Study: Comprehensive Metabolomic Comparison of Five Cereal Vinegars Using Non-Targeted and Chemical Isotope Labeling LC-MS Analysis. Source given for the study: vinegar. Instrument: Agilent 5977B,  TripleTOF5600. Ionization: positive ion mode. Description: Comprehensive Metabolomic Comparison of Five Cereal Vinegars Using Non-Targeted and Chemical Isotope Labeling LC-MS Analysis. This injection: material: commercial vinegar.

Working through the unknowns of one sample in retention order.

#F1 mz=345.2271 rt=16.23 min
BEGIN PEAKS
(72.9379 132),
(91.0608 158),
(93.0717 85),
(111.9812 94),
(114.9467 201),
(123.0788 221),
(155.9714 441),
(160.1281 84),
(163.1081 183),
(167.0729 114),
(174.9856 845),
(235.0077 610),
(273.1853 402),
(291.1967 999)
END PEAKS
Ion C18H33O6+, likely [M+H]+ of C18H32O6; structure open. Much of the strong signal is not assigned to this ion.

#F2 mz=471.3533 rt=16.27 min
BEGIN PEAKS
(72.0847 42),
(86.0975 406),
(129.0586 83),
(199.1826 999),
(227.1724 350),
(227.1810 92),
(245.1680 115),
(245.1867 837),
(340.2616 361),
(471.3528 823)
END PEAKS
Ion C24H47N4O5+, likely [M+H]+ of C24H46N4O5; structure open.
Peak assignments: 471.3528: C24H47N4O5+ (precursor) | 245.1867: C12H25N2O3+ | 227.1810: C17H23+ | 86.0975: C5H12N+

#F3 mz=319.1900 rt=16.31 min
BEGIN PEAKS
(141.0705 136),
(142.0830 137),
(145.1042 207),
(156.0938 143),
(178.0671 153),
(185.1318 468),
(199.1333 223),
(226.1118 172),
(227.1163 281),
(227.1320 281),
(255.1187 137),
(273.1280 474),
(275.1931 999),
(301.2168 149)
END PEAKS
Best ion formula, uncertain: C19H27O4+. This ion alone may not settle the call. Much of the strong signal is not assigned to this ion.

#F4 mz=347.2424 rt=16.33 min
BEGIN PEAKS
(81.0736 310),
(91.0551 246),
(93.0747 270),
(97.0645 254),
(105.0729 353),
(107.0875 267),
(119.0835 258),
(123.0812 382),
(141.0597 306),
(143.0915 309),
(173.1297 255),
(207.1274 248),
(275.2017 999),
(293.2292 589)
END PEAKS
Best ion formula, uncertain: C18H35O6+. Much of the strong signal is not assigned to this ion.

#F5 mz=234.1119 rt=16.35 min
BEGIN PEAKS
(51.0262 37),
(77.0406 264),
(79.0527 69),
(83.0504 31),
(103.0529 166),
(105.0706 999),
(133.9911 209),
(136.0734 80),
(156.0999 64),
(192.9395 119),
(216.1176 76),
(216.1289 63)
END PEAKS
Best ion formula, uncertain: C13H16NO3+. The call may need more than this one scan.
Peak assignments: 105.0706: C8H9+

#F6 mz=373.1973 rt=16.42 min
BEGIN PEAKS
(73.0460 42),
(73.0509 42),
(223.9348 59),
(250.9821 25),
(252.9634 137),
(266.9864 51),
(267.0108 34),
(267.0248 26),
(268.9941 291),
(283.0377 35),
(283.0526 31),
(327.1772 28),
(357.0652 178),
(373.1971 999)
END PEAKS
Best ion formula, uncertain: C20H30NaO5+. This ion alone may not settle the call.

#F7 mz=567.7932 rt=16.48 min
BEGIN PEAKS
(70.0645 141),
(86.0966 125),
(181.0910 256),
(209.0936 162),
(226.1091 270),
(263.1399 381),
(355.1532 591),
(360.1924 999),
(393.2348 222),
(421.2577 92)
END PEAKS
By mass alone: 86.0966 C5H12N+, 70.0645 C4H8N+.

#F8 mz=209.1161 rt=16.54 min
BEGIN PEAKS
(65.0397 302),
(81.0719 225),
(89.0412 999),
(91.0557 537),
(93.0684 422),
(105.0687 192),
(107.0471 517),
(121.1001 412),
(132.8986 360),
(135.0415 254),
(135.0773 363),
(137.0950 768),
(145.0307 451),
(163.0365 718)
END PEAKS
Best ion formula, uncertain: C12H17O3+. The call may need more than this one scan. Much of the strong signal is not assigned to this ion.

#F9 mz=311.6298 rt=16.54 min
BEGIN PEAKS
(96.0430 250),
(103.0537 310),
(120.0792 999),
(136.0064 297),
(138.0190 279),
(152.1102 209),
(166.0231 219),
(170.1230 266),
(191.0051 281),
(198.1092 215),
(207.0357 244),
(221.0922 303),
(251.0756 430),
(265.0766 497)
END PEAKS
Not annotated.

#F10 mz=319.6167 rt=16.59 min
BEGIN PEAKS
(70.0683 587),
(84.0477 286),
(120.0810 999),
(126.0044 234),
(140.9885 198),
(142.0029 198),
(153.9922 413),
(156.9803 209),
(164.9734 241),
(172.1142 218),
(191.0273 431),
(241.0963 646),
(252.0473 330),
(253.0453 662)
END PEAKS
No annotation.

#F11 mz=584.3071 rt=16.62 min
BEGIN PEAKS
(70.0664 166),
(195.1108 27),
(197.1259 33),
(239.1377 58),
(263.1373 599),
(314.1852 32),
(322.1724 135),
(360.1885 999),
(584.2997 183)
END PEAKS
Ion C30H42N5O7+, likely [M+H]+ of C30H41N5O7; structure open. A better scan would help confirm this.
Peak assignments: 360.1885: C14H26N5O6+ | 322.1724: C11H24N5O6+ | 70.0664: C4H8N+

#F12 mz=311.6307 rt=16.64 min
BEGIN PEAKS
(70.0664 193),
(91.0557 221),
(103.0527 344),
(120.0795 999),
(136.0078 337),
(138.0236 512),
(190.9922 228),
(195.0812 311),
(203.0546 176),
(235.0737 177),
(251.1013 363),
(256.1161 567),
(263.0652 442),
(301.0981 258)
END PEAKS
Not annotated.

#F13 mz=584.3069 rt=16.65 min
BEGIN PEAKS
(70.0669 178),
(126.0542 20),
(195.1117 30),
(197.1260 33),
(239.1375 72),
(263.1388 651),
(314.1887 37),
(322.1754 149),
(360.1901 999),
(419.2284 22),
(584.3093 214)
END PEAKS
Ion C30H42N5O7+, likely [M+H]+ of C30H41N5O7; structure open. Likely class: Polypeptides. A better scan would help confirm this.
Peak assignments: 584.3093: C30H42N5O7+ (precursor) | 322.1754: C16H24N3O4+ | 263.1388: C14H19N2O3+

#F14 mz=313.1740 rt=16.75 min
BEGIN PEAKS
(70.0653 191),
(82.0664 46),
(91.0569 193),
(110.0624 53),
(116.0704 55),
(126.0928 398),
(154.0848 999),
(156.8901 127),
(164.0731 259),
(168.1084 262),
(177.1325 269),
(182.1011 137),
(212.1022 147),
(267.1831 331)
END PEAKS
By mass alone: 116.0704 C5H10NO2+, 70.0653 C4H8N+. Often a marker: 70.0653 (proline immonium); isomers are possible.

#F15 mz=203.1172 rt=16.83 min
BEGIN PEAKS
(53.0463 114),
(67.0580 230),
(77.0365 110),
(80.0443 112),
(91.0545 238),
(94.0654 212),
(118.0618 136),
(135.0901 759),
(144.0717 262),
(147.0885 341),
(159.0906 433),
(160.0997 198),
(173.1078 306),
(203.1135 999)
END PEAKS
Neutral losses: CH2O to 173.1078. By mass alone: 94.0654 C6H8N+, 91.0545 C7H7+. Often a marker: 91.0545 (benzyl or tropylium); isomers are possible.

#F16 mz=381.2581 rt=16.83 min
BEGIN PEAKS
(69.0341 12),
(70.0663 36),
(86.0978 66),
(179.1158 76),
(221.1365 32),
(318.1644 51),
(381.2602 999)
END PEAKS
By mass alone: 70.0663 C4H8N+, 69.0341 C4H5O+. Often a marker: 70.0663 (proline immonium); isomers are possible.

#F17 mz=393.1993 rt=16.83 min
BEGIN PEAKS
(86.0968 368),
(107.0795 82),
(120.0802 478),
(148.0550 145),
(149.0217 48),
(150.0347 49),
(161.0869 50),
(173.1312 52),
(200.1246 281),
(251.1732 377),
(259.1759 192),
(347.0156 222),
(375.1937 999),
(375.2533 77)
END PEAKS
By mass alone: 86.0968 C5H12N+. Often a marker: 86.0968 (leucine or isoleucine immonium); isomers are possible.

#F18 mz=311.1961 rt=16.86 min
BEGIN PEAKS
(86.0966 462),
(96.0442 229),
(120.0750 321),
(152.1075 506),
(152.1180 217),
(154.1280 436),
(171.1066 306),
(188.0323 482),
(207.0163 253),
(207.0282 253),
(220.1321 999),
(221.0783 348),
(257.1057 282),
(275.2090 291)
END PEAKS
Best ion formula, uncertain: C16H27N2O4+.

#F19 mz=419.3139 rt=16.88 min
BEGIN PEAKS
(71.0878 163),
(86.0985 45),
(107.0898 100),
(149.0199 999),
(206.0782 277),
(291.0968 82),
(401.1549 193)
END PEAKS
Best ion formula, uncertain: C26H43O4+.

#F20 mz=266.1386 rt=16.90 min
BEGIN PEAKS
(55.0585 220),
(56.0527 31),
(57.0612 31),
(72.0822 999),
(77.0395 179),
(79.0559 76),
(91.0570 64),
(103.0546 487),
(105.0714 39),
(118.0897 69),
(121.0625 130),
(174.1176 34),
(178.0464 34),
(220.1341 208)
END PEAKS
Best ion formula, uncertain: C14H20NO4+. The call may need more than this one scan.

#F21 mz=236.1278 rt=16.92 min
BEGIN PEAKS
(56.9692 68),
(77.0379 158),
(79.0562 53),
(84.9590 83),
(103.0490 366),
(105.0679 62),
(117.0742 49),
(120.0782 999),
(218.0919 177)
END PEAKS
Best ion formula, uncertain: C13H18NO3+. The call may need more than this one scan.
Peak assignments: 77.0379: C6H5+

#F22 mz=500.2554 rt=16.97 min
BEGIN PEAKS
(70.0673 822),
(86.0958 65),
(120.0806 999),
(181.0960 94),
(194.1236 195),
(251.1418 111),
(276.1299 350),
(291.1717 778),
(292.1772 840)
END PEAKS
Ion C26H35N4O6+, likely [M+H]+ of C26H34N4O6; structure open. What was isolated is the M+1 isotope of that ion.

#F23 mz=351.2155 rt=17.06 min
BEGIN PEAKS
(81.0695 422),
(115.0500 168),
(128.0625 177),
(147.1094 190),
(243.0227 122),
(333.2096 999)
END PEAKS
By mass alone: 115.0500 C4H7N2O2+, 81.0695 C6H9+.

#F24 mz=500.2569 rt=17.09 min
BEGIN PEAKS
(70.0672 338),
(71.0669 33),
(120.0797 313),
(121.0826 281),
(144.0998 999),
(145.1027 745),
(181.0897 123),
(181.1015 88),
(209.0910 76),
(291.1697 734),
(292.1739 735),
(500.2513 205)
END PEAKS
Ion C26H35N4O6+, likely [M+H]+ of C26H34N4O6; structure open. What was isolated is the M+1 isotope of that ion.

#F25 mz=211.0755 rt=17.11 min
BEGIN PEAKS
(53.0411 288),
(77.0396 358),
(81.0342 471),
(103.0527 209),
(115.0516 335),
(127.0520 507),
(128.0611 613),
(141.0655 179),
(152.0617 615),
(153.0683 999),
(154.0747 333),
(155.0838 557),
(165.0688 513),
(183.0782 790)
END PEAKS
The ion is C14H11O2+. This ion alone may not settle the call.

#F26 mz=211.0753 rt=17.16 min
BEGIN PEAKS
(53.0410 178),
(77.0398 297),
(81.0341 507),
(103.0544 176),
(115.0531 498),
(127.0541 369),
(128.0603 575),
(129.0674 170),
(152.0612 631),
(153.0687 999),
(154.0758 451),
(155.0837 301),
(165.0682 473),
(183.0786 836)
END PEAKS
The ion is C14H11O2+. This ion alone may not settle the call.

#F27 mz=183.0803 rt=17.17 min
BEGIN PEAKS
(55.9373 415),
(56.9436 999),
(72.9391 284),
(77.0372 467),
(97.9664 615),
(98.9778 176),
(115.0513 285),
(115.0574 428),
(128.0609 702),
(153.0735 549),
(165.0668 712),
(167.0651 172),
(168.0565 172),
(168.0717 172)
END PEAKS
Best ion formula, uncertain: C13H11O+. Much of the strong signal is not assigned to this ion.

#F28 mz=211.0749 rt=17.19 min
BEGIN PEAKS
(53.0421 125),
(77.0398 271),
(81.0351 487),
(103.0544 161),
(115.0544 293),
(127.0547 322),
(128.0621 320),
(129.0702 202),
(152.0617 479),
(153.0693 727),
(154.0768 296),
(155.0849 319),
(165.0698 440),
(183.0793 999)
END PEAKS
The ion is C14H11O2+.
Peak assignments: 165.0698: C13H9+ (loss of CH2O2) | 155.0849: C12H11+ (loss of C2O2) | 154.0768: C12H10+• | 153.0693: C12H9+ (loss of C2H2O2) | 152.0617: C12H8+• | 129.0702: C10H9+ (loss of C4H2O2) | 128.0621: C10H8+• | 127.0547: C10H7+ (loss of C4H4O2) | 115.0544: C9H7+ (loss of C5H4O2) | 103.0544: C8H7+ | 77.0398: C6H5+

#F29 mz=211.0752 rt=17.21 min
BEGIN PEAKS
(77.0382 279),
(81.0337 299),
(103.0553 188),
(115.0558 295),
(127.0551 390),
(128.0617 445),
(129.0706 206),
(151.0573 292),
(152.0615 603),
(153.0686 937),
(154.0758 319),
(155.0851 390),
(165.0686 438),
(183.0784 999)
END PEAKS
The ion is C14H11O2+. This ion alone may not settle the call.
